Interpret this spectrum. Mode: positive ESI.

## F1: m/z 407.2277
120.0824, 9%
126.0523, 31%
131.0038, 9%
167.1160, 9%
187.1414, 6%
195.1133, 17% [C10H15N2O2+]
213.1204, 77% [C5H17N4O5+]
215.0862, 12% [C17H11+]
295.0503, 6%
302.8008, 7%
310.1739, 21% [C15H24N3O4+]
311.1690, 8% [C14H23N4O4+]
353.1703, 8%
407.2272, 100% [C20H31N4O5+ precursor]
Interpretation: Ion C20H31N4O5+, likely [M+H]+ of C20H30N4O5; structure open. A better scan would help confirm this. Observed at 0.6 min.
Chance of each structure for C20H30N4O5 [M+H]+: 0.09 O=C(OC(=O)C1CCCN1C(=O)C1CCCN1)C1CCCN1C(=O)C1CCCN1; 0.08 O=C(O)C1CCCN1C(=O)C1CCCN1C(=O)C1CCCN1C(=O)C1CCCN1 (in silico); 0.83 something else

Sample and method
Organism or sample type: Homo sapiens
MS platform: impact
Method: C18 reverse phase, ESI positive, Maxis Impact HD
Material: feces
Time: day 18
Extract: ethanol-water (9:1)
Clinical group: healthy
Study: Malawi Legume Study
